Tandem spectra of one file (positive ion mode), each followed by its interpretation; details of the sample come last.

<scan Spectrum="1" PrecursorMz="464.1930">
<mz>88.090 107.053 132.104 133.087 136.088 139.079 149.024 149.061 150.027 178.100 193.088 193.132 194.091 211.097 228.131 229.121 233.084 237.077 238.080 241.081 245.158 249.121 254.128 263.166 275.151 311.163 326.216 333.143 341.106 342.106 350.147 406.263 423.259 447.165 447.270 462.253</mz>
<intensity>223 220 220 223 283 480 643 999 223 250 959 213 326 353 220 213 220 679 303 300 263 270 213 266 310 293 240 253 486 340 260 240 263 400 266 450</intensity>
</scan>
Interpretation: Composition C23H30NO9+; not identified further. This scan alone may not settle the call. (p = 0.94). Retention 278 s.
Peak assignments: 133.087 = C6H13O3+; 149.024 = C8H5O3+; 149.061 = C9H9O2+; 193.088 = C11H13O3+; 211.097 = C11H15O4+; 233.084 = C13H13O4+; 237.077 = C12H13O5+; 245.158 = C16H21O2+; 254.128 = C9H20NO7+; 263.166 = C16H23O3+; 275.151 = C13H23O6+; 350.147 = C14H24NO9+; 447.165 = C23H27O9+ loss of NH3

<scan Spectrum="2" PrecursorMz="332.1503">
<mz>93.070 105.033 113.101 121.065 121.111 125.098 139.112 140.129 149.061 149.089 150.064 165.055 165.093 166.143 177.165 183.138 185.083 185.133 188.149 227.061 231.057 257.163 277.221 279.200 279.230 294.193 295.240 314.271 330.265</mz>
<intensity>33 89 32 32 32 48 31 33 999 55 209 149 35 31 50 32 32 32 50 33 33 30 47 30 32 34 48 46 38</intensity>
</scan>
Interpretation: Tentative composition C18H22NO5+. (p = 0.60). Retention 281 s.
Peak assignments: 105.033 = C7H5O+; 125.098 = C8H13O+; 149.061 = C9H9O2+; 165.055 = C9H9O3+

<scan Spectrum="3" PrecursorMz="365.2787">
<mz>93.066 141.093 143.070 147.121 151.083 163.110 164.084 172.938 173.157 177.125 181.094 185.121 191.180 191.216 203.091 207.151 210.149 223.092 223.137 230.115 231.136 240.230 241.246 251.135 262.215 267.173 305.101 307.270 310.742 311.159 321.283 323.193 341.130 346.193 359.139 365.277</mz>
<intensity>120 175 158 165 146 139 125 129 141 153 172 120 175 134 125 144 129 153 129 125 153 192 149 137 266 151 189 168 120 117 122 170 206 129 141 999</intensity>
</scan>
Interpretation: Tentative composition C19H38N2NaO3+. This scan alone may not settle the call. Retention 290 s.

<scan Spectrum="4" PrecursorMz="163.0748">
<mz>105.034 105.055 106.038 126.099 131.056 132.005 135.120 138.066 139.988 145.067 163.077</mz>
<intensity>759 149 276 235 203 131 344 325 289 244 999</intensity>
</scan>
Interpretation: Composition C10H11O2+; not identified further. This scan alone may not settle the call. Retention 277 s.

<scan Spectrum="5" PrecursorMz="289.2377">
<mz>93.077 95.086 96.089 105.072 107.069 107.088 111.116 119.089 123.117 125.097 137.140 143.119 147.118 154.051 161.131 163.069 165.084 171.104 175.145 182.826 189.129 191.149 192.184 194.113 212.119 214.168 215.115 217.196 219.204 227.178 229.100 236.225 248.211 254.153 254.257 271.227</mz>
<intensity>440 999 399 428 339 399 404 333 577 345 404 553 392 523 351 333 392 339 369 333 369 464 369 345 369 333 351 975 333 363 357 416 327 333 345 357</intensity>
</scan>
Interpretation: Tentative composition C16H33O4+. This scan alone may not settle the call. Some main peaks are unassigned, so the spectrum may be mixed. Retention 294 s.

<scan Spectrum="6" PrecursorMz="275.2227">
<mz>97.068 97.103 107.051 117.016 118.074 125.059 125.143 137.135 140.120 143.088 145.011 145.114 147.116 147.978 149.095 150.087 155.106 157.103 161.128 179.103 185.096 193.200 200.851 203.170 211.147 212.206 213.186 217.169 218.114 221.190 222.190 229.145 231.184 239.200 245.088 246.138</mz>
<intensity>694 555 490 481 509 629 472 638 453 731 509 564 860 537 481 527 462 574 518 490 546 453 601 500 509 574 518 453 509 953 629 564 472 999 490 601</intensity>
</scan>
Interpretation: Tentative composition C15H31O4+. This scan alone may not settle the call. Some main peaks are unassigned, so the spectrum may be mixed. Retention 295 s.

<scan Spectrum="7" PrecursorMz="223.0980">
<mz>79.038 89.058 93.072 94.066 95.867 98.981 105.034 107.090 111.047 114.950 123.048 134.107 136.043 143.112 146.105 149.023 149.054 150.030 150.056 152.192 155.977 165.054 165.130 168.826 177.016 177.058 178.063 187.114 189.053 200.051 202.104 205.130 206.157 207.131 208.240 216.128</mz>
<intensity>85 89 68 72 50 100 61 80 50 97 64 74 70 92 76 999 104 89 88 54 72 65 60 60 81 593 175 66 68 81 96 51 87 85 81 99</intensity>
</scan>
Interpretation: Likely formula C12H14O4 ([M+H]+, ion C12H15O4+). (p = 0.78). Retention 281 s.
Structure candidates for C12H14O4 [M+H]+, most likely first: Diethyl phthalate, CCOC(=O)c1ccccc1C(=O)OCC: 0.38; Monobutyl phthalate, CCCCOC(=O)c1ccccc1C(=O)O: 0.04; none of these: 0.58
Peak assignments: 79.038 = C2H7O3+; 93.072 = C7H9+; 105.034 = C7H5O+; 149.023 = C8H5O3+ loss of C4H10O

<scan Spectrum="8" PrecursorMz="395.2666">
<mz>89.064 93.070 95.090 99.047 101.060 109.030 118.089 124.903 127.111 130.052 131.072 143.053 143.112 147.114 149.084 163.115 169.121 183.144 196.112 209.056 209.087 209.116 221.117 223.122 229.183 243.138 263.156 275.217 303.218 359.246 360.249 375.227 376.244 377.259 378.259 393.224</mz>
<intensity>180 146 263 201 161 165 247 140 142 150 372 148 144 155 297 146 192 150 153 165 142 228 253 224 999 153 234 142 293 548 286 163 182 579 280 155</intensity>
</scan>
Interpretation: Likely formula C19H38O8 ([M+H]+, ion C19H39O8+). Retention 284 s.

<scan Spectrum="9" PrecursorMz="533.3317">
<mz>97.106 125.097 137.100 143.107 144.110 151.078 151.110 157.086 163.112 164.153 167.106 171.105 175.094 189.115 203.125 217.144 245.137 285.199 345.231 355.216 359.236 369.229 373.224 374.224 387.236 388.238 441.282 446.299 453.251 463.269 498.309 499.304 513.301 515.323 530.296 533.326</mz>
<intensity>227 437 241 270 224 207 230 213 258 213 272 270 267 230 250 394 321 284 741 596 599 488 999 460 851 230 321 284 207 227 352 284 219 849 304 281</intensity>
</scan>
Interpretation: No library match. Formula: undetermined. Neutral losses: H2O to 515.323. Retention 293 s.

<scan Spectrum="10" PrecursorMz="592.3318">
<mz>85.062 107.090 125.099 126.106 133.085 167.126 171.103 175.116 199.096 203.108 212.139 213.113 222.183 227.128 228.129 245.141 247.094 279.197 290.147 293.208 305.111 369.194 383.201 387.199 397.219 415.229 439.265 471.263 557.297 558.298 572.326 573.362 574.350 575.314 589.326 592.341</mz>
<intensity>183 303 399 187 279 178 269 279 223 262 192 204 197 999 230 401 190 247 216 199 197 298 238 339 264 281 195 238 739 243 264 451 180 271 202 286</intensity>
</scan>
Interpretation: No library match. Formula: undetermined. Neutral losses: HF to 572.326, H2O + NH3 to 557.297. Retention 295 s.

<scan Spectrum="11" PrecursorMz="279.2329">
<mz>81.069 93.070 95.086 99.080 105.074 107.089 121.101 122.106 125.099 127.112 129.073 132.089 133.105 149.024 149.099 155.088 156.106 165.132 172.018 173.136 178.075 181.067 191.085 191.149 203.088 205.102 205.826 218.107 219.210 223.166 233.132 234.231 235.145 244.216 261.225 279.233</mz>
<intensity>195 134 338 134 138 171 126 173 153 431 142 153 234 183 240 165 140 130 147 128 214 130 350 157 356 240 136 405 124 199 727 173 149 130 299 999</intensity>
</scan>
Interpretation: Tentative composition C18H31O2+. Retention 296 s.

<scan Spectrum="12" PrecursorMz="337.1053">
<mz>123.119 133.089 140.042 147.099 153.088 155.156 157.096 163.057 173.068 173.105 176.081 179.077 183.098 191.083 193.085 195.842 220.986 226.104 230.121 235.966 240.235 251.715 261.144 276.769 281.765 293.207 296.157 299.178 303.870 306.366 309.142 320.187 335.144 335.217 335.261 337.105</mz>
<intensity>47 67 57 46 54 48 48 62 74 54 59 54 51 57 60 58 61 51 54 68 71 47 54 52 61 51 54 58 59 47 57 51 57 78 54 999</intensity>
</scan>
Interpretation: Tentative composition C18H18NaO5+. This ion alone may not settle the call. Retention 285 s.

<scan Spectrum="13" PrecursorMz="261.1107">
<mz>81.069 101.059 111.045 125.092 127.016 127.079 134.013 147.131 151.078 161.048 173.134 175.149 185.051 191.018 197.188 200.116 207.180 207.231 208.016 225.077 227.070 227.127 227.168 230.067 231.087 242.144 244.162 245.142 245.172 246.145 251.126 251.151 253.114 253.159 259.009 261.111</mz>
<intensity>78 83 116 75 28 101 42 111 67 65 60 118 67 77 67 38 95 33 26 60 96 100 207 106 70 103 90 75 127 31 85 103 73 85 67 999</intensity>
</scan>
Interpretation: Tentative composition C13H18NaO4+. This ion alone may not settle the call. Retention 281 s.

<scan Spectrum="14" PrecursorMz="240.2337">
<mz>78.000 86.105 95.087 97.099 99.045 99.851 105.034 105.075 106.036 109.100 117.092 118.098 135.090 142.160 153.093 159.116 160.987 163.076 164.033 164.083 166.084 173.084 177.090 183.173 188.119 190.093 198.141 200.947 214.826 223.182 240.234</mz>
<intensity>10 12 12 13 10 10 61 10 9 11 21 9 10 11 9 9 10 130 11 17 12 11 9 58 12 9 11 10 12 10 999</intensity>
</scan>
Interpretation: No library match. Formula: undetermined. Small ions: 142.160 C9H20N+, 95.087 C7H11+. Retention 285 s.

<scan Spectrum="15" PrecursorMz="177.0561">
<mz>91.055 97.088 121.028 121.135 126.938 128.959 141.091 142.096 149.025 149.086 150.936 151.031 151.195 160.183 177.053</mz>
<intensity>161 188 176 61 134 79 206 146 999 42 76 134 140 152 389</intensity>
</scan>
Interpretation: Tentative composition C10H9O3+. (p = 0.64). Retention 279 s.
Structure candidates, most likely first: spiro[1,3-benzodioxine-2,1'-cyclopropane]-4-one, O=C1OC2(CC2)Oc2ccccc21 as [M+H]+: 0.09; 1a-methyl-7aH-oxireno[2,3-b]chromen-7-one, CC12Oc3ccccc3C(=O)C1O2 as [M+H]+: 0.09; Monoethyl phthalate, CCOC(=O)c1ccccc1C(=O)O as [M+H-H2O]+: 0.05; none of these: 0.77
Peak assignments: 91.055 = C7H7+ loss of C3H2O3; 121.028 = C7H5O2+ loss of C3H4O; 149.025 = C8H5O3+ loss of C2H4

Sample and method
Sample origin: Homo sapiens
Acquired on: maXis
Preparation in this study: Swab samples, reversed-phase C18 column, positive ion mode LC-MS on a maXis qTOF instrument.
Method: C18 column, positive mode, maXis
Material: skin swab, chest
Data set: Surferbiome Morocco
